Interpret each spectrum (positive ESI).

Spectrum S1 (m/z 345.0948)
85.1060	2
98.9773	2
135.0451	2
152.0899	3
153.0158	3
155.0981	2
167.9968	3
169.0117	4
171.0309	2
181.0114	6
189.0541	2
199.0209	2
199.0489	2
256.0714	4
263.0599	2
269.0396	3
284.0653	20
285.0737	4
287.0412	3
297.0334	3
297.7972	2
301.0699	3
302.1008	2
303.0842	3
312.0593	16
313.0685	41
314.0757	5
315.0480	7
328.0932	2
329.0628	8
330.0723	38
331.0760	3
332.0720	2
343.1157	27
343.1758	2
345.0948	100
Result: [M+H]+ of C18H16O7; best candidate, uncertain: Eupatorin, COc1ccc(-c2cc(=O)c3c(O)c(OC)c(OC)cc3o2)cc1O. Likely class: Flavonoids. (p = 0.58). Eluted at 5.0 min.
Annotated peaks: 153.0158 = C7H5O4+ (loss of C11H12O3) | 169.0117 = C7H5O5+ (loss of C11H12O2) | 181.0114 = C8H5O5+ (loss of C10H12O2) | 189.0541 = C11H9O3+ (loss of C7H8O4) | 199.0209 = C8H7O6+ (loss of C10H10O) | 284.0653 = C16H12O5+• | 285.0737 = C16H13O5+ (loss of C2H4O2) | 301.0699 = C16H13O6+ (loss of C2H4O) | 303.0842 = C16H15O6+ (loss of C2H2O) | 312.0593 = C17H12O6+• | 313.0685 = C17H13O6+ (loss of CH4O) | 314.0757 = C17H14O6+• | 315.0480 = C16H11O7+ (loss of C2H6) | 329.0628 = C17H13O7+ (loss of CH4) | 330.0723 = C17H14O7+• | 345.0948 = C18H17O7+ (precursor)
Structure candidates for C18H16O7 [M+H]+, most likely first: Eupatorin, COc1ccc(-c2cc(=O)c3c(O)c(OC)c(OC)cc3o2)cc1O, p=58% | Cirsilineol, COc1cc(-c2cc(=O)c3c(O)c(OC)c(OC)cc3o2)ccc1O, p=9% | other, p=33%

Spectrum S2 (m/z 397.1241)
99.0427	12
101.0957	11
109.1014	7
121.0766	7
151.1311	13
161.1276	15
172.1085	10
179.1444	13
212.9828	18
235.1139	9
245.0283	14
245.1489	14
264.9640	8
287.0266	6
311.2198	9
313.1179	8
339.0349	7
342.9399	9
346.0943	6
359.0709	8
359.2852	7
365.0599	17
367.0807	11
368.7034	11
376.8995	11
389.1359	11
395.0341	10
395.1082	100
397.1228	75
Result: Ion formula probably C20H22NaO7+. This scan alone may not settle the call. Eluted at 5.0 min.

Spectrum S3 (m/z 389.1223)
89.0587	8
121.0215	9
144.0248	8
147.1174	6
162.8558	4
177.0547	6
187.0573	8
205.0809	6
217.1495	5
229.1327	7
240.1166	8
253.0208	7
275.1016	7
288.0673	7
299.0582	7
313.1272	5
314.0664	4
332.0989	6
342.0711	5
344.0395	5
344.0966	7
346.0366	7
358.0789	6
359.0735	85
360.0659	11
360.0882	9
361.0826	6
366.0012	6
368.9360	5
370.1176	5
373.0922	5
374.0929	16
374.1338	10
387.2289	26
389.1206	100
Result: Ion C20H21O8+, likely [M+H]+ of C20H20O8; structure open. This scan alone may not settle the call. (p = 0.77). Eluted at 5.0 min.
Annotated peaks: 89.0587 = C4H9O2+ | 187.0573 = C8H11O5+ | 359.0735 = C18H15O8+ (loss of C2H6) | 389.1206 = C20H21O8+ (precursor)

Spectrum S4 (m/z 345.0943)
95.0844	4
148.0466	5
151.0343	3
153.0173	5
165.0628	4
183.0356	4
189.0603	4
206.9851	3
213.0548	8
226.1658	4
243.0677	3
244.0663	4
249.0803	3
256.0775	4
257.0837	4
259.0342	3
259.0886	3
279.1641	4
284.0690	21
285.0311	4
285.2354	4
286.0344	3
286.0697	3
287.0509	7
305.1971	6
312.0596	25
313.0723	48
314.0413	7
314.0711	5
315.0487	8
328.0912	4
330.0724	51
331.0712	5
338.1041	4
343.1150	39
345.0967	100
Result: The ion is C18H17O7+. This scan alone may not settle the call. Eluted at 5.0 min.

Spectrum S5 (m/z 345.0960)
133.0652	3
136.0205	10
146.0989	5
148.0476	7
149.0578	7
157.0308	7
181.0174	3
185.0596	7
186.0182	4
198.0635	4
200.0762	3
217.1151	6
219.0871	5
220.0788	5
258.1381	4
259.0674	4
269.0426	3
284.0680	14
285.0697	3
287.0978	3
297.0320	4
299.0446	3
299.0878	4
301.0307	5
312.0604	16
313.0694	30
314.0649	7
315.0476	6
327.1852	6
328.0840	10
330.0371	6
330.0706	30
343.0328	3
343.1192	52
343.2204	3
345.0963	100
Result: Ion C18H17O7+, likely [M+H]+ of C18H16O7; structure open. Eluted at 5.0 min.

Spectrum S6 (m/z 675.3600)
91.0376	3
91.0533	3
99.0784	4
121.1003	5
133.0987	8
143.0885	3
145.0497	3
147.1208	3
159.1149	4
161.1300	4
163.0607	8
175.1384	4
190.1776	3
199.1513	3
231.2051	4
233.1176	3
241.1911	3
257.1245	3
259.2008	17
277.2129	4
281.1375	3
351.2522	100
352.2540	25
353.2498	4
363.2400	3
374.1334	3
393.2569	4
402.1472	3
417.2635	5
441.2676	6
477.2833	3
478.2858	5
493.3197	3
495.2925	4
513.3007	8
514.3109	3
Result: Ion formula probably C33H55O14+. This scan alone may not settle the call. (p = 0.74). Eluted at 5.0 min.
Annotated peaks: 121.1003 = C9H13+ | 351.2522 = C21H35O4+ | 417.2635 = C25H37O5+ | 441.2676 = C20H41O10+ | 495.2925 = C27H43O8+ (loss of C6H12O6) | 513.3007 = C27H45O9+ (loss of C6H10O5)

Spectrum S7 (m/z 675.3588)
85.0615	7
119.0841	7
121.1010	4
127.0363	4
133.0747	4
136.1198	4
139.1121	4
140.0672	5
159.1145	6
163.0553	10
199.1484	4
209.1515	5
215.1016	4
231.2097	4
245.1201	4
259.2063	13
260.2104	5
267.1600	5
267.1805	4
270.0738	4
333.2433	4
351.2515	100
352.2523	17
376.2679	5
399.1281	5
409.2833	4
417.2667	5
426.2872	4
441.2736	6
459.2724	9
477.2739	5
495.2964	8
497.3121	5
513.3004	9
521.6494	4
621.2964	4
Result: Ion formula probably C33H55O14+. This scan alone may not settle the call. (p = 0.75). Eluted at 5.0 min.
Annotated peaks: 119.0841 = C9H11+ | 121.1010 = C9H13+ | 159.1145 = C12H15+ | 209.1515 = C13H21O2+ | 231.2097 = C17H27+ | 351.2515 = C21H35O4+ | 399.1281 = C18H23O10+ | 513.3004 = C27H45O9+ (loss of C6H10O5)

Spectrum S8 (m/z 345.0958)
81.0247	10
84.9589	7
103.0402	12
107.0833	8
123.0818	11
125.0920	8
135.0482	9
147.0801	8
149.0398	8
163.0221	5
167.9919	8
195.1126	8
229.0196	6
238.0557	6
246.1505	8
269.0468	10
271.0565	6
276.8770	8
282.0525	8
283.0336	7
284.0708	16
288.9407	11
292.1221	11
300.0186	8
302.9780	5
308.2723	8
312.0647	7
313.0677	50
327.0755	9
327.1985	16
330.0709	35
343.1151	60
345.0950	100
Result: Ion formula probably C18H17O7+. Eluted at 5.0 min.

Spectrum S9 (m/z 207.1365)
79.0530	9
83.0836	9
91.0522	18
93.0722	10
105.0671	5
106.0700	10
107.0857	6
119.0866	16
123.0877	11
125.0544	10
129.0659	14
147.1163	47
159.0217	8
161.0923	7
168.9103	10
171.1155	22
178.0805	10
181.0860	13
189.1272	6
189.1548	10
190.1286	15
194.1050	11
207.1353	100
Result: Ion C13H19O2+, likely [M+H]+ of C13H18O2; structure open. Eluted at 5.0 min.

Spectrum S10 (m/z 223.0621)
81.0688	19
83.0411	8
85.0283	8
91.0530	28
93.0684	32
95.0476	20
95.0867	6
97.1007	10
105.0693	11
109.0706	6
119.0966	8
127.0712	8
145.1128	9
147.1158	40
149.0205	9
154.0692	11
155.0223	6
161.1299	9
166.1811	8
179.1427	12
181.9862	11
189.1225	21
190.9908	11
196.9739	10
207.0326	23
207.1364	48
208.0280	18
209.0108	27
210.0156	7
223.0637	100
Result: Reads as calcium adduct ion (CaC10H15O3+). This scan alone may not settle the call. (p = 0.78). Eluted at 5.1 min.

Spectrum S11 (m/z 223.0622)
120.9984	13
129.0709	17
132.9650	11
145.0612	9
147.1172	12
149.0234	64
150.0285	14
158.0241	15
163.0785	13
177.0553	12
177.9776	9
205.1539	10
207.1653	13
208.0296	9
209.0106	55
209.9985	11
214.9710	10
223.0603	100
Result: Reads as calcium adduct ion (CaC10H15O3+). This scan alone may not settle the call. (p = 0.78). Eluted at 5.1 min.

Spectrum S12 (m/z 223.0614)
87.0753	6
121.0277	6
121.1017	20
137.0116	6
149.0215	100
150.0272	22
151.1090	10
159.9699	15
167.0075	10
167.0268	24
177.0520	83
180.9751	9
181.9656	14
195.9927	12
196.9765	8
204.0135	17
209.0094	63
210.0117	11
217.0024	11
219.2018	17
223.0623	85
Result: Reads as calcium adduct ion (CaC10H15O3+). (p = 0.80). Eluted at 5.1 min.

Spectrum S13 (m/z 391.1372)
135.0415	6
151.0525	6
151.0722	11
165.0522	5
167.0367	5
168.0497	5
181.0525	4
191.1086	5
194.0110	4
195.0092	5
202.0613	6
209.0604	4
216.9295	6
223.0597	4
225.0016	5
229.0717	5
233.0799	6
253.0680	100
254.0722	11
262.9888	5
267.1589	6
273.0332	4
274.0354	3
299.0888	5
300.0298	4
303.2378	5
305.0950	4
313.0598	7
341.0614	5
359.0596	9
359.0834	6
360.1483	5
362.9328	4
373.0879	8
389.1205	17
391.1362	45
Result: Ion C20H23O8+, likely [M+H]+ of C20H22O8; structure open. (p = 0.82). Eluted at 5.1 min.
Annotated peaks: 151.0525 = C12H7+ | 165.0522 = C9H9O3+ | 225.0016 = C9H5O7+ (loss of C11H18O) | 233.0799 = C13H13O4+ (loss of C7H10O4) | 253.0680 = C12H13O6+ (loss of C8H10O2) | 299.0888 = C17H15O5+ (loss of C3H8O3) | 391.1362 = C20H23O8+ (precursor)

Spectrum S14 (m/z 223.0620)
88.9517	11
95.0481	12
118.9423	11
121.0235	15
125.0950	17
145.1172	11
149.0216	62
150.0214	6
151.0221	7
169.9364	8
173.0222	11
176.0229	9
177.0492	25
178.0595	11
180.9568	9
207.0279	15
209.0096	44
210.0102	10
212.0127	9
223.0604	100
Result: Reads as calcium adduct ion (CaC10H15O3+). This scan alone may not settle the call. (p = 0.78). Eluted at 5.1 min.

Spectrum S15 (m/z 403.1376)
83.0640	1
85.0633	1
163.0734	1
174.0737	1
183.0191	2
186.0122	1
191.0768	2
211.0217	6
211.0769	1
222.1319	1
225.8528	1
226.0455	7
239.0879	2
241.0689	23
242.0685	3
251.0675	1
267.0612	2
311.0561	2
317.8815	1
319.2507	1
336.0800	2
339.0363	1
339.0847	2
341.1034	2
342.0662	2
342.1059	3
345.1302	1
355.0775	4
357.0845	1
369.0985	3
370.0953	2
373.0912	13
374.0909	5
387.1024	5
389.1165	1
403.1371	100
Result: Tentatively Nobiletin, COc1ccc(-c2cc(=O)c3c(OC)c(OC)c(OC)c(OC)c3o2)cc1OC or a related isomer (C21H22O8, [M+H]+). Likely class: Flavonoids. (p = 0.55). Eluted at 5.1 min.
Annotated peaks: 85.0633 = C5H9O+ | 163.0734 = C10H11O2+ | 211.0217 = C9H7O6+ (loss of C12H16O2) | 226.0455 = C10H10O6+• | 239.0879 = C12H15O5+ (loss of C9H8O3) | 241.0689 = C11H13O6+ (loss of C10H10O2) | 251.0675 = C16H11O3+ (loss of C5H12O5) | 267.0612 = C16H11O4+ (loss of C5H12O4) | 339.0847 = C19H15O6+ (loss of C2H8O2) | 342.1059 = C19H18O6+• | 345.1302 = C19H21O6+ (loss of C2H2O2) | 355.0775 = C19H15O7+ (loss of C2H8O) | 373.0912 = C19H17O8+ (loss of C2H6) | 387.1024 = C20H19O8+ (loss of CH4) | 403.1371 = C21H23O8+ (precursor)
Structure candidates for C21H22O8 [M+H]+, most likely first: Hexamethylquercetagetin, COc1ccc(-c2oc3cc(OC)c(OC)c(OC)c3c(=O)c2OC)cc1OC, p=10% | COc1ccc(OC)c(-c2cc(=O)c3c(OC)c(OC)c(OC)c(OC)c3o2)c1, p=7% | Nobiletin, COc1ccc(-c2cc(=O)c3c(OC)c(OC)c(OC)c(OC)c3o2)cc1OC, p=6% | other, p=77%

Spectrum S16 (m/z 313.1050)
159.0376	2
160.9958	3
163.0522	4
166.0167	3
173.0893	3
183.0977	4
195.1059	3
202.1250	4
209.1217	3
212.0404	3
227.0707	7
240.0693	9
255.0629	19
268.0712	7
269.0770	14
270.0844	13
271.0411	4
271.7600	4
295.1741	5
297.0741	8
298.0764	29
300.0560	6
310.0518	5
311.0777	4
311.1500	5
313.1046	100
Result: Ion C18H17O5+, likely [M+H]+ of C18H16O5; structure open. Eluted at 5.2 min.

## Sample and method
Source: Citrus sinensis
Instrument: maXis 4G
Study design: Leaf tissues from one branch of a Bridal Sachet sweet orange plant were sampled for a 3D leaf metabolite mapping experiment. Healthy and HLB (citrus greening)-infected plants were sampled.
Extract: ethanol (100%)
Material: leaf
Data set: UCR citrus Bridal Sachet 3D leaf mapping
